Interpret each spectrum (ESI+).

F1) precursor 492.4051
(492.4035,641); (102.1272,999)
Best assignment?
Best ion formula, uncertain: C30H54NO4+. Elutes at 11.0 min.

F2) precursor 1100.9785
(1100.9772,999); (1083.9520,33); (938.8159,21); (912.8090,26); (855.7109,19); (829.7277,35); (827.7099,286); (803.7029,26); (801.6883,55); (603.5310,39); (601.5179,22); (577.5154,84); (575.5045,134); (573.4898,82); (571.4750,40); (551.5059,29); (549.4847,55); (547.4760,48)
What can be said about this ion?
Best ion formula, uncertain: C69H130NO8+. Elutes at 11.0 min.

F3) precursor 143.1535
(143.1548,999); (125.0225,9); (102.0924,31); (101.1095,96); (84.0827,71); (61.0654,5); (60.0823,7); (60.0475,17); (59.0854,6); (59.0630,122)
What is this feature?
Best ion formula, uncertain: C8H19N2+. This scan alone may not settle the call. Elutes at 11.0 min.

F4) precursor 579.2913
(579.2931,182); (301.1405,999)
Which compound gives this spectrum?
Ion formula C32H44NaO8+; adduct and structure open. This scan alone may not settle the call. Elutes at 11.0 min.
Peaks:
579.2931 = C32H44NaO8+ (precursor)
301.1405 = C16H22NaO4+

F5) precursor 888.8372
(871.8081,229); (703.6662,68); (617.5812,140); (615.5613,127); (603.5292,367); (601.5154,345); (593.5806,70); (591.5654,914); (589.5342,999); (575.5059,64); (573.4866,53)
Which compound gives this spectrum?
Ion formula C57H110NO5+; adduct and structure open. This scan alone may not settle the call. Elutes at 11.1 min.

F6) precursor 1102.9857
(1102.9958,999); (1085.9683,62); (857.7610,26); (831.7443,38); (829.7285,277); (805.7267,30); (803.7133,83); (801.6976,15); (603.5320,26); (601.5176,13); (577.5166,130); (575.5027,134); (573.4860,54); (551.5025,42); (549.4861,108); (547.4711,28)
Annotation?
Best ion formula, uncertain: C69H132NO8+. Elutes at 11.1 min.

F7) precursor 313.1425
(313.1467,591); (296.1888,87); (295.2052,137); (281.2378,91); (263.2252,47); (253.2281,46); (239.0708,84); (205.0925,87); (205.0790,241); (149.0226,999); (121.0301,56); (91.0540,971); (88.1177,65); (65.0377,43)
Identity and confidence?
Candidate ion formulas, none certain: C19H21O4+ (39% of fragment height). Assuming C19H21O4+: peaks explained: 239.0708 C15H11O3+, 149.0226 C8H5O3+, 91.0540 C7H7+, 65.0377 C5H5+. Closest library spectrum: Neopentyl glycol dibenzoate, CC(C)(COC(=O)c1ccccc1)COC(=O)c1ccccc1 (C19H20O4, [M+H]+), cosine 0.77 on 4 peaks; too weak to name it. Elutes at 11.2 min.

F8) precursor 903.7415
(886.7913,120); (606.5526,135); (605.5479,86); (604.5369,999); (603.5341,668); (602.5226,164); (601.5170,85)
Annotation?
Best ion formula, uncertain: C57H100NaO6+. Elutes at 11.2 min.

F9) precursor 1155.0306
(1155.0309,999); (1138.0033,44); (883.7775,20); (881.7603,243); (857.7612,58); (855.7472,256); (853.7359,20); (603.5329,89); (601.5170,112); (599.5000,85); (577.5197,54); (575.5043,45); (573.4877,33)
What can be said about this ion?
Precursor loses NH3 to 1138.0033. Formula: undetermined. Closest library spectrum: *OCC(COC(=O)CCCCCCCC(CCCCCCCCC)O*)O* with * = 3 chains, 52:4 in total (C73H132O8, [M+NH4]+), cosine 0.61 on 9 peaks; too weak to name it. Elutes at 11.2 min.

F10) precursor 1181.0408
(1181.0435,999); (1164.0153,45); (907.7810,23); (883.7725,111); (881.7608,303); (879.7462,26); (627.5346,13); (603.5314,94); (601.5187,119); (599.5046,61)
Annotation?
Best ion formula, uncertain: C75H138NO8+. Likely class: Glycerolipids. Elutes at 11.2 min.
Peaks:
1181.0435 = C75H138NO8+ (precursor)
1164.0153 = C75H135O8+ loss of NH3
883.7725 = C57H103O6+
881.7608 = C57H101O6+
879.7462 = C57H99O6+

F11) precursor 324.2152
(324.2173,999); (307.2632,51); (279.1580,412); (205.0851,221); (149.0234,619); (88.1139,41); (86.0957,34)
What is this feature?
Best ion formula, uncertain: C18H30NO4+. This scan alone may not settle the call. Elutes at 11.2 min.
Peaks:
324.2173 = C18H30NO4+ (precursor)
279.1580 = C16H23O4+ loss of C2H7N
149.0234 = C8H5O3+ loss of C10H25NO
86.0957 = C5H12N+

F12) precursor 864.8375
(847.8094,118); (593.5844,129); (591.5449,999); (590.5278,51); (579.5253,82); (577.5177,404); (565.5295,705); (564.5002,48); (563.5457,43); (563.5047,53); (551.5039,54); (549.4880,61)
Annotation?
Best ion formula, uncertain: C55H110NO5+. This scan alone may not settle the call. Elutes at 11.3 min.

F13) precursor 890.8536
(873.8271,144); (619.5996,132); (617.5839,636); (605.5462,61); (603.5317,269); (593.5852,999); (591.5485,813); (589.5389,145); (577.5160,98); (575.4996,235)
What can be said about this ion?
Best ion formula, uncertain: C57H112NO5+. Elutes at 11.3 min.
Peaks:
873.8271 = C57H109O5+ loss of NH3
619.5996 = C41H79O3+
617.5839 = C41H77O3+
605.5462 = C39H73O4+
593.5852 = C39H77O3+
589.5389 = C38H71NO3+•
577.5160 = C37H69O4+

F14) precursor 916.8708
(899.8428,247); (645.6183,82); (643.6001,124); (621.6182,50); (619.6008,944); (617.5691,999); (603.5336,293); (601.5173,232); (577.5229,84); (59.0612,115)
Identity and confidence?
Best ion formula, uncertain: C59H114NO5+. Elutes at 11.3 min.
Peaks:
899.8428 = C59H111O5+ loss of NH3
645.6183 = C43H81O3+
643.6001 = C43H79O3+
621.6182 = C41H81O3+
619.6008 = C41H79O3+
617.5691 = C40H75NO3+•
603.5336 = C39H71O4+

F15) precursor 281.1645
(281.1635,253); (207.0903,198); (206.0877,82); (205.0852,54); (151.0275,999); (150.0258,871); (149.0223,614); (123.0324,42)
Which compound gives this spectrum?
Best ion formula, uncertain: C16H23O4+. The selected precursor is its M+2 isotope peak. Elutes at 11.3 min.

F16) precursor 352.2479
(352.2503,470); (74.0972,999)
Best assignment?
Ion formula C20H34NO4+; adduct and structure open. This scan alone may not settle the call. Elutes at 11.3 min.
Peaks:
352.2503 = C20H34NO4+ (precursor)
74.0972 = C4H12N+

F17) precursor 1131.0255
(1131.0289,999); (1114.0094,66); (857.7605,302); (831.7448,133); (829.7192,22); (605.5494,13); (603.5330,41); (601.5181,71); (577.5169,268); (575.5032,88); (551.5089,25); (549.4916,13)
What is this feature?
C71H136NO8+; most likely C71H132O8 as [M+NH4]+. No structure assigned. Elutes at 11.4 min.

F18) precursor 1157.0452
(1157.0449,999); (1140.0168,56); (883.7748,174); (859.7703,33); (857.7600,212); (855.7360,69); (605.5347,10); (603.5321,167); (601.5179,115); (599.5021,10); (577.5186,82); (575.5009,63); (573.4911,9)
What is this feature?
C73H138NO8+; most likely C73H134O8 as [M+NH4]+. No structure assigned. Elutes at 11.4 min.

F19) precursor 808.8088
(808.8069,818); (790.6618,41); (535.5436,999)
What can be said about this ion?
C52H106NO4+; most likely C52H102O4 as [M+NH4]+. No structure assigned. Likely class: Fatty Acyls. Elutes at 11.4 min.
Possible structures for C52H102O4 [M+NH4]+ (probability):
2-hexadecanoyloxyicosyl hexadecanoate, CCCCCCCCCCCCCCCCCCC(COC(=O)CCCCCCCCCCCCCCC)OC(=O)CCCCCCCCCCCCCCC: 14%
CCCCCCCCCCCCCCCCCCOC(=O)CCCCCCCCCCC(CCCCCC)OC(=O)CCCCCCCCCCCCCCC (in silico): 3%
something else: 83%
Peaks:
808.8069 = C52H106NO4+ (precursor)
535.5436 = C36H71O2+

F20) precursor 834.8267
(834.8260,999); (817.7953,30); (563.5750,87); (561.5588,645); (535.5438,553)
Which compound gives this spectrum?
Best ion formula, uncertain: C54H108NO4+. Likely class: Fatty Acyls. Elutes at 11.4 min.
Peaks:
834.8260 = C54H108NO4+ (precursor)
817.7953 = C54H105O4+ loss of NH3
563.5750 = C38H75O2+
561.5588 = C38H73O2+
535.5438 = C36H71O2+

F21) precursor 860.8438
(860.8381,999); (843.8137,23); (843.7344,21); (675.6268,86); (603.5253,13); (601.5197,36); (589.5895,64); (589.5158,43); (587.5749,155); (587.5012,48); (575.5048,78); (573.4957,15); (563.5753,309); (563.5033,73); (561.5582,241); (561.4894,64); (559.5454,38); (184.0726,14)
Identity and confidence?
Best ion formula, uncertain: C56H110NO4+. Elutes at 11.5 min.
Peaks:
860.8381 = C56H110NO4+ (precursor)
843.8137 = C56H107O4+ loss of NH3
675.6268 = C44H83O4+ loss of C12H27N
589.5895 = C40H77O2+
587.5749 = C40H75O2+
563.5753 = C38H75O2+
563.5033 = C36H67O4+
561.5582 = C38H73O2+
559.5454 = C38H71O2+

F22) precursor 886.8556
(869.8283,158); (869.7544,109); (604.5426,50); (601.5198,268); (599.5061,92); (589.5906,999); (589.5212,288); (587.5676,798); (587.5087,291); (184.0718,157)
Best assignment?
Best ion formula, uncertain: C58H112NO4+. Another ion of the same compound would help confirm this. Elutes at 11.5 min.

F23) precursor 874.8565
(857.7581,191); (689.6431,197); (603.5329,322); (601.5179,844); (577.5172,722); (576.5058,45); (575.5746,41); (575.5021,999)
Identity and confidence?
Best ion formula, uncertain: C57H112NO4+. Another ion of the same compound would help confirm this. Elutes at 11.5 min.

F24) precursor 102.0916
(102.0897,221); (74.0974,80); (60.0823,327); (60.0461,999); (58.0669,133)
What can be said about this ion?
Best ion formula, uncertain: C5H12NO+. Elutes at 11.6 min.

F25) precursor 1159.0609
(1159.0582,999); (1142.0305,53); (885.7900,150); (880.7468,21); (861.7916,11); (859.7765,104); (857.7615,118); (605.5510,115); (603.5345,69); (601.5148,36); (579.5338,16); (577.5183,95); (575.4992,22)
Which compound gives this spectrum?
C73H140NO8+; most likely C73H136O8 as [M+NH4]+. No structure assigned. Likely class: Glycerolipids. Elutes at 11.6 min.
Possible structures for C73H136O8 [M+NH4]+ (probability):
CCCCCCCCC=CCCCCCCCC(=O)OCC(COC(=O)CCCCCCCCCCCCCCC)OC(=O)CCCCCCCC(CCCCCCCCC)OC(=O)CCCCCCCC=CCCCCCCCC: 9%
CCCCCC=CCC=CCCCCCCCC(=O)OCC(COC(=O)CCCCCCCCCCCCCCCCC)OC(=O)CCCCCCCC(CCCCCCCCC)OC(=O)CCCCCCCCCCCCCCC: 5%
CCCCCC=CCC=CCCCCCCCC(=O)OC(COC(=O)CCCCCCCCCCCCCCCCC)COC(=O)CCCCCCCC(CCCCCCCCC)OC(=O)CCCCCCCCCCCCCCC (in silico): 3%
something else: 83%
Peaks:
1159.0582 = C73H140NO8+ (precursor)
1142.0305 = C73H137O8+ loss of NH3
885.7900 = C57H105O6+
861.7916 = C55H105O6+
859.7765 = C55H103O6+
857.7615 = C55H101O6+

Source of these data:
Organism or sample type: Mus musculus
Strain: C57BL/6
Material: sciatic nerve
Time: 24 weeks of age
Treatment: high-fat diet plus streptozotocin
Title: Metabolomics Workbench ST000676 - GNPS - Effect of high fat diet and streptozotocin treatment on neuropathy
